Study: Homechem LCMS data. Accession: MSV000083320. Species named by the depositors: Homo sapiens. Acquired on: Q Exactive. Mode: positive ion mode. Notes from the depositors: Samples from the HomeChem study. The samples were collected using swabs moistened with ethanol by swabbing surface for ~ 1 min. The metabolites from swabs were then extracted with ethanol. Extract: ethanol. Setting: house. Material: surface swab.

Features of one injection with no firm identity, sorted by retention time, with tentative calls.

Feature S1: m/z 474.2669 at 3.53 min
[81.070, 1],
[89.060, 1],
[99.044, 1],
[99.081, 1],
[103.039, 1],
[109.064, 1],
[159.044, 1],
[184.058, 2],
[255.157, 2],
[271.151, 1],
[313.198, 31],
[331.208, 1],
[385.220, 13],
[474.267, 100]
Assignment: Tentative formulas, best first: C21H41NNaO9+ (100% of fragment height). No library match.

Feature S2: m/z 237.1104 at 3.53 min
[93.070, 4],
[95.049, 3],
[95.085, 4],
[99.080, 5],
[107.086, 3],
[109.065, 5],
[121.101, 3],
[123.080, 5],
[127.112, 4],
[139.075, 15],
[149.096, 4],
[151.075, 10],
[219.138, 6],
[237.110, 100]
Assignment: By mass alone: 121.101 C9H13+, 107.086 C8H11+, 95.085 C7H11+, 93.070 C7H9+. Formula: undetermined. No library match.

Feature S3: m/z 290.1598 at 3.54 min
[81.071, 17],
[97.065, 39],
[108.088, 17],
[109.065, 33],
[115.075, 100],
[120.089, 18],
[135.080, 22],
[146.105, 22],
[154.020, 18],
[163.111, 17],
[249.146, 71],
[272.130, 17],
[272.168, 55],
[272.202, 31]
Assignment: Tentative composition C13H24NO6+. This scan alone may not settle the call.

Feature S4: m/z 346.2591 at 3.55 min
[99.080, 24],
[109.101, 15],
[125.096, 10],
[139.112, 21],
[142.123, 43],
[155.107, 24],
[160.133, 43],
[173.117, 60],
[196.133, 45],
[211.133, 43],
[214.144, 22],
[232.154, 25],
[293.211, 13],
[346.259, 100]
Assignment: Likely formula C18H35NO5 ([M+H]+, ion C18H36NO5+).
Assigned peaks: 99.080 C6H11O+; 109.101 C8H13+; 139.112 C9H15O+; 142.123 C8H16NO+; 155.107 C9H15O2+; 160.133 C8H18NO2+; 173.117 C9H17O3+; 214.144 C11H20NO3+; 232.154 C11H22NO4+; 293.211 C18H29O3+; 346.259 precursor

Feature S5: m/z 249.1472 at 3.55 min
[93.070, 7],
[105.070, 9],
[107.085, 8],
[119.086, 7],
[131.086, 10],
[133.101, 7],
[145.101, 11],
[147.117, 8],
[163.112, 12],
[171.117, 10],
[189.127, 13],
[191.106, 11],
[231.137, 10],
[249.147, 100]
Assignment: Ion formula C15H21O3+; adduct and structure open. This scan alone may not settle the call.
Assigned peaks: 93.070 C7H9+; 105.070 C8H9+; 107.085 C8H11+; 119.086 C9H11+; 131.086 C10H11+; 133.101 C10H13+; 145.101 C11H13+; 147.117 C11H15+; 163.112 C11H15O+; 171.117 C13H15+; 189.127 C13H17O+; 191.106 C12H15O2+; 231.137 C15H19O2+; 249.147 precursor

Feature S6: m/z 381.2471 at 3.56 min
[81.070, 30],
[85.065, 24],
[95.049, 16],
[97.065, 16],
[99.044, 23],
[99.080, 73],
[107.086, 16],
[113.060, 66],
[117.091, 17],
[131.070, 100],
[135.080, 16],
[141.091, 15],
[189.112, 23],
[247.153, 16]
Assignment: Tentative composition C18H37O8+. This ion alone may not settle the call.
Assigned peaks: 81.070 C6H9+; 85.065 C5H9O+; 95.049 C6H7O+; 97.065 C6H9O+; 99.044 C5H7O2+; 99.080 C6H11O+; 107.086 C8H11+; 113.060 C6H9O2+; 117.091 C6H13O2+; 131.070 C6H11O3+; 135.080 C9H11O+; 141.091 C8H13O2+; 189.112 C9H17O4+; 247.153 C12H23O5+

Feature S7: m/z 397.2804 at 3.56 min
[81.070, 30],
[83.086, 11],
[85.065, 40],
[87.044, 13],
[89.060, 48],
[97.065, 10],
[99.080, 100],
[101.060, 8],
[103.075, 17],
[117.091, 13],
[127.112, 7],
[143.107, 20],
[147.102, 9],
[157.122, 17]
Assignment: Likely formula C19H40O8 ([M+H]+, ion C19H41O8+). Likely class: Organooxygen compounds. This scan alone may not settle the call.
Assigned peaks: 81.070 C6H9+; 83.086 C6H11+; 85.065 C5H9O+; 87.044 C4H7O2+; 89.060 C4H9O2+; 97.065 C6H9O+; 99.080 C6H11O+; 101.060 C5H9O2+; 103.075 C5H11O2+; 117.091 C6H13O2+; 127.112 C8H15O+; 143.107 C8H15O2+; 147.102 C7H15O3+; 157.122 C9H17O2+
Chance of each structure for C19H40O8 [M+H]+: CC(CO)OCC(C)OCC(C)OCC(C)OCC(C)OCCOCCO (in silico): 5%; COCC(O)COC(C)COC(C)COC(C)COC(C)COC(C)CO: 5%; something else: 90%

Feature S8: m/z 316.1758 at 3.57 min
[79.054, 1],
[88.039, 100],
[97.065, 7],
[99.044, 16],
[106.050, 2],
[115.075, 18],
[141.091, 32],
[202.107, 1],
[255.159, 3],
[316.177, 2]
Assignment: Tentative formulas, best first: C15H26NO6+ (100% of fragment height). If C15H26NO6+: assigned ions: 141.091 C8H13O2+, 115.075 C6H11O2+, 99.044 C5H7O2+, 97.065 C6H9O+, 88.039 C3H6NO2+. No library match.

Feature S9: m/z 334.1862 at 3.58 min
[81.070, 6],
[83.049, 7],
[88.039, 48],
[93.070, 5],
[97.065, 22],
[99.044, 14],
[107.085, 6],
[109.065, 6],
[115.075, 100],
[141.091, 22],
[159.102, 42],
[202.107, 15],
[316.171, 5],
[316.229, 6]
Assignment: Likely formula C15H27NO7 ([M+H]+, ion C15H28NO7+).
Assigned peaks: 81.070 C6H9+; 83.049 C5H7O+; 88.039 C3H6NO2+; 93.070 C7H9+; 97.065 C6H9O+; 99.044 C5H7O2+; 107.085 C8H11+; 109.065 C7H9O+; 115.075 C6H11O2+; 141.091 C8H13O2+; 159.102 C8H15O3+; 202.107 C9H16NO4+

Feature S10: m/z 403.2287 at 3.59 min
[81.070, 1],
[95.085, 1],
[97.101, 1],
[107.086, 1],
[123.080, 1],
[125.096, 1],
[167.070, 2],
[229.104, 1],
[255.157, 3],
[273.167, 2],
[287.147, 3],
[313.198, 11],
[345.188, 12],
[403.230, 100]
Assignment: By mass alone: 107.086 C8H11+, 97.101 C7H13+, 95.085 C7H11+, 81.070 C6H9+. Formula: undetermined. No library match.

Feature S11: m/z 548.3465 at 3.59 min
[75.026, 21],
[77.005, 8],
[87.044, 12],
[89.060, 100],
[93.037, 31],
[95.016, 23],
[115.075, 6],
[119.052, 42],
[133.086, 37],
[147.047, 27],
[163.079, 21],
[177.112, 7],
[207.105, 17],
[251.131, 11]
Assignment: By mass alone: 89.060 C4H9O2+, 87.044 C4H7O2+. Formula: undetermined. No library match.

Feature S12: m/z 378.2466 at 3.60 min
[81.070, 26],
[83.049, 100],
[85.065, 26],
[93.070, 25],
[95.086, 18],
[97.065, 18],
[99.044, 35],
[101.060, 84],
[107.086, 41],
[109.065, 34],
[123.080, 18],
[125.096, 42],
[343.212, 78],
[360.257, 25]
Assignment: Likely formula C18H32O7 ([M+NH4]+, ion C18H36NO7+).
Assigned peaks: 81.070 C6H9+; 83.049 C5H7O+; 85.065 C5H9O+; 93.070 C7H9+; 95.086 C7H11+; 97.065 C6H9O+; 99.044 C5H7O2+; 101.060 C5H9O2+; 107.086 C8H11+; 109.065 C7H9O+; 123.080 C8H11O+; 343.212 C18H31O6+

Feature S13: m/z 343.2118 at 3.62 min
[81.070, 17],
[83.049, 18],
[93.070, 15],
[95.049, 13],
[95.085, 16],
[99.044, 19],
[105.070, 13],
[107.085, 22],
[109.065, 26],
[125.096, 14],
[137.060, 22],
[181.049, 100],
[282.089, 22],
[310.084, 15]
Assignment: Tentative composition C18H31O6+.
Assigned peaks: 81.070 C6H9+; 83.049 C5H7O+; 93.070 C7H9+; 95.049 C6H7O+; 95.085 C7H11+; 99.044 C5H7O2+; 105.070 C8H9+; 107.085 C8H11+; 109.065 C7H9O+; 137.060 C8H9O2+; 181.049 C9H9O4+

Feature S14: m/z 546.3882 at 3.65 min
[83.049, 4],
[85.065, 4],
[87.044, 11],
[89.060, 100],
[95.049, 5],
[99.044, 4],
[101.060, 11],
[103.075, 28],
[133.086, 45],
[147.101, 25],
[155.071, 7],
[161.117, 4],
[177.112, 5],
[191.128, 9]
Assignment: Tentative composition C25H56NO11+.
Assigned peaks: 85.065 C5H9O+; 87.044 C4H7O2+; 89.060 C4H9O2+; 95.049 C6H7O+; 99.044 C5H7O2+; 101.060 C5H9O2+; 103.075 C5H11O2+; 133.086 C6H13O3+; 147.101 C7H15O3+; 155.071 C8H11O3+; 177.112 C8H17O4+; 191.128 C9H19O4+
Chance of each structure for C25H52O11 [M+NH4]+: CCCCOCCOCCOCCOCCOCCOCCOCCOCCOCCOCCOC: 24%; something else: 76%

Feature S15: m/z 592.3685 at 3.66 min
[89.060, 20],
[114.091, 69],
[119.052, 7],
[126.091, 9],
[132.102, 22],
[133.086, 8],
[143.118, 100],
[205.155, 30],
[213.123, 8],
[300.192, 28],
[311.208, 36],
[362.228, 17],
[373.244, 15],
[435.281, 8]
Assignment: Tentative composition C29H54NO11+. This spectrum alone may not be enough to confirm it.
Assigned peaks: 89.060 C4H9O2+; 133.086 C6H13O3+; 311.208 C14H31O7+

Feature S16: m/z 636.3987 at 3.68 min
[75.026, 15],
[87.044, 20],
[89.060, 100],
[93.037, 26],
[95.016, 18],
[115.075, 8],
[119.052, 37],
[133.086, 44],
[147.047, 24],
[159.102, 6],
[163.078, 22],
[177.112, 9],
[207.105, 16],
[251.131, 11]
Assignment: By mass alone: 89.060 C4H9O2+, 87.044 C4H7O2+. Formula: undetermined. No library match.

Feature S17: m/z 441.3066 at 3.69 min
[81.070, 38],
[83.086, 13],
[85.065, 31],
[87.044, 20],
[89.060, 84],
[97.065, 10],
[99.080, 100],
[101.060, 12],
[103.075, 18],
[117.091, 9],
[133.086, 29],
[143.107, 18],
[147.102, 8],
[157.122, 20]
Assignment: Tentative composition C21H45O9+.
Assigned peaks: 81.070 C6H9+; 83.086 C6H11+; 85.065 C5H9O+; 87.044 C4H7O2+; 89.060 C4H9O2+; 97.065 C6H9O+; 99.080 C6H11O+; 101.060 C5H9O2+; 103.075 C5H11O2+; 117.091 C6H13O2+; 133.086 C6H13O3+; 143.107 C8H15O2+; 147.102 C7H15O3+; 157.122 C9H17O2+

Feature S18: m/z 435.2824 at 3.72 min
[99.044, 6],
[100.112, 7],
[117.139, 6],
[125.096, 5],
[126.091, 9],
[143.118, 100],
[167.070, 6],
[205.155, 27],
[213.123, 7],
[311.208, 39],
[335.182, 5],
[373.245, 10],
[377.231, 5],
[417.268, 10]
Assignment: By mass alone: 117.139 C6H17N2+, 100.112 C6H14N+. Formula: undetermined. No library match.

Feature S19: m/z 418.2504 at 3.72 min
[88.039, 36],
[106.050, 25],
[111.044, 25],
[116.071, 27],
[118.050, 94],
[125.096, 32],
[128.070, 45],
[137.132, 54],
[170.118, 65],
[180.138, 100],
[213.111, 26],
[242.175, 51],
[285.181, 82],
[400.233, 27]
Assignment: By mass alone: 170.118 C9H16NO2+, 137.132 C10H17+, 118.050 C4H8NO3+, 116.071 C5H10NO2+, 106.050 C3H8NO3+, 88.039 C3H6NO2+. Formula: undetermined. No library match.

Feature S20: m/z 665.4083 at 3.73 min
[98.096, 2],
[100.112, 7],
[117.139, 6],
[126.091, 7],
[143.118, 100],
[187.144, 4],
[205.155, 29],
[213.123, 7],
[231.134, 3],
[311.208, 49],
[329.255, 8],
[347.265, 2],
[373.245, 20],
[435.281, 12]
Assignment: Tentative composition C29H57N6O11+.
Assigned peaks: 100.112 C6H14N+; 117.139 C6H17N2+; 126.091 C7H12NO+; 143.118 C7H15N2O+; 205.155 C9H21N2O3+; 213.123 C10H17N2O3+; 329.255 C16H33N4O3+; 373.245 C17H33N4O5+; 435.281 C19H39N4O7+

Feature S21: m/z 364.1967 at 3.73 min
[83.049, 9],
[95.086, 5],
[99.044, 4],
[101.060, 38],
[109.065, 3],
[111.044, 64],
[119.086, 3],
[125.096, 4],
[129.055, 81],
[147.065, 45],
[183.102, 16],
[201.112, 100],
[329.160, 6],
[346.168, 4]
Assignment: Tentatively 6-[4-(5-carboxypentanoyloxy)butoxy]-6-oxohexanoic acid, O=C(O)CCCCC(=O)OCCCCOC(=O)CCCCC(=O)O (C16H26O8, [M+NH4]+).
Assigned peaks: 83.049 C5H7O+; 95.086 C7H11+; 99.044 C5H7O2+; 101.060 C5H9O2+; 111.044 C6H7O2+; 129.055 C6H9O3+; 147.065 C6H11O4+; 183.102 C10H15O3+; 201.112 C10H17O4+; 329.160 C16H25O7+
Chance of each structure for C16H26O8 [M+NH4]+: 6-[4-(5-carboxypentanoyloxy)butoxy]-6-oxohexanoic acid, O=C(O)CCCCC(=O)OCCCCOC(=O)CCCCC(=O)O: 62%; 6-[3-(5-carboxypentanoyloxy)butoxy]-6-oxohexanoic acid, CC(CCOC(=O)CCCCC(=O)O)OC(=O)CCCCC(=O)O: 15%; something else: 23%

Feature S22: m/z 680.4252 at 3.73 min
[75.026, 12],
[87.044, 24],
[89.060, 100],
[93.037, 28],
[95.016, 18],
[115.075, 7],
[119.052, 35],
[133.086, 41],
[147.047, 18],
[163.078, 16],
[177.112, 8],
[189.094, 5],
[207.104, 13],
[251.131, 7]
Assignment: By mass alone: 89.060 C4H9O2+, 87.044 C4H7O2+. Formula: undetermined. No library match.

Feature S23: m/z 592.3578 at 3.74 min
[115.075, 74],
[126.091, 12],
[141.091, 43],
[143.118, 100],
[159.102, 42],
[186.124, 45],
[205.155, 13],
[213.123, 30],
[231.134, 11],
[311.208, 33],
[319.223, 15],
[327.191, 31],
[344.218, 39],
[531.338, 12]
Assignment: Tentative composition C26H50N5O10+.
Assigned peaks: 115.075 C6H11O2+; 126.091 C7H12NO+; 141.091 C8H13O2+; 143.118 C7H15N2O+; 159.102 C8H15O3+; 186.124 C8H16N3O2+; 205.155 C9H21N2O3+; 213.123 C10H17N2O3+; 231.134 C10H19N2O4+; 319.223 C15H31N2O5+; 327.191 C16H27N2O5+; 344.218 C16H30N3O5+; 531.338 C25H47N4O8+

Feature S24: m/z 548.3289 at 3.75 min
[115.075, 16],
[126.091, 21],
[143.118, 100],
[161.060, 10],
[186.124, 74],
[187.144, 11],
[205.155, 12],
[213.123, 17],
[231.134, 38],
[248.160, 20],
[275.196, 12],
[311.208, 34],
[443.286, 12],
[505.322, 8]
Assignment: Likely formula C24H45N5O9 ([M+H]+, ion C24H46N5O9+). Likely class: Carboxylic acids and derivatives.
Assigned peaks: 115.075 C6H11O2+; 126.091 C7H12NO+; 143.118 C7H15N2O+; 161.060 C10H9O2+; 186.124 C8H16N3O2+; 187.144 C9H19N2O2+; 205.155 C9H21N2O3+; 213.123 C10H17N2O3+; 231.134 C10H19N2O4+; 248.160 C10H22N3O4+; 275.196 C13H27N2O4+; 443.286 C21H39N4O6+; 505.322 C23H45N4O8+

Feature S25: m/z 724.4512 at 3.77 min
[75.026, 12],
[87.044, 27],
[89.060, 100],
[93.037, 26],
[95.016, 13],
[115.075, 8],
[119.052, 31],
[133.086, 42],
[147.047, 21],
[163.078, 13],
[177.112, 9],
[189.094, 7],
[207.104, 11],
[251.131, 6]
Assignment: By mass alone: 89.060 C4H9O2+, 87.044 C4H7O2+. Formula: undetermined. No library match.

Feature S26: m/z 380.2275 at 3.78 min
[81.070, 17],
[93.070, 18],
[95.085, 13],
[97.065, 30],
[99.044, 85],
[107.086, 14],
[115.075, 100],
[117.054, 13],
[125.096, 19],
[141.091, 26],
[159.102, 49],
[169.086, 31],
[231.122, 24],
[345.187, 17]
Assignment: Likely formula C17H30O8 ([M+NH4]+, ion C17H34NO8+).
Assigned peaks: 81.070 C6H9+; 93.070 C7H9+; 95.085 C7H11+; 97.065 C6H9O+; 99.044 C5H7O2+; 107.086 C8H11+; 115.075 C6H11O2+; 117.054 C5H9O3+; 141.091 C8H13O2+; 159.102 C8H15O3+; 169.086 C9H13O3+; 231.122 C11H19O5+

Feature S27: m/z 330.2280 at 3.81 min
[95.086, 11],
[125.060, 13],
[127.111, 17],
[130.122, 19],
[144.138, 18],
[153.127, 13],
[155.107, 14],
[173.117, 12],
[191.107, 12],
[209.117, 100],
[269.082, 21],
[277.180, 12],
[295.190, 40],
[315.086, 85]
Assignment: Likely formula C17H28O5 ([M+NH4]+, ion C17H32NO5+). Some main peaks are unassigned, so the spectrum may be mixed.

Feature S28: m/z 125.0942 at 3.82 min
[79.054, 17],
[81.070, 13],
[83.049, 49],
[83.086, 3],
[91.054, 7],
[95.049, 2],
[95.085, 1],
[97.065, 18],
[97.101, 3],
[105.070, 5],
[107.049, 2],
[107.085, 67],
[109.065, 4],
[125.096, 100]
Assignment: Likely formula C8H12O ([M+H]+, ion C8H13O+).
Assigned peaks: 79.054 C6H7+; 81.070 C6H9+; 83.049 C5H7O+; 83.086 C6H11+; 91.054 C7H7+; 97.065 C6H9O+; 107.085 C8H11+; 109.065 C7H9O+

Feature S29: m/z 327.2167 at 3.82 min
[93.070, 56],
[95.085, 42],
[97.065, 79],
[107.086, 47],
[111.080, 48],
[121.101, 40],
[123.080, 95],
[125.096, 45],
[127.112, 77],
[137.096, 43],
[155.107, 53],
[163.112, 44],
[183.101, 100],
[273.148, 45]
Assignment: Likely formula C18H30O5 ([M+H]+, ion C18H31O5+).
Assigned peaks: 93.070 C7H9+; 95.085 C7H11+; 97.065 C6H9O+; 107.086 C8H11+; 111.080 C7H11O+; 121.101 C9H13+; 123.080 C8H11O+; 127.112 C8H15O+; 137.096 C9H13O+; 155.107 C9H15O2+; 163.112 C11H15O+; 183.101 C10H15O3+
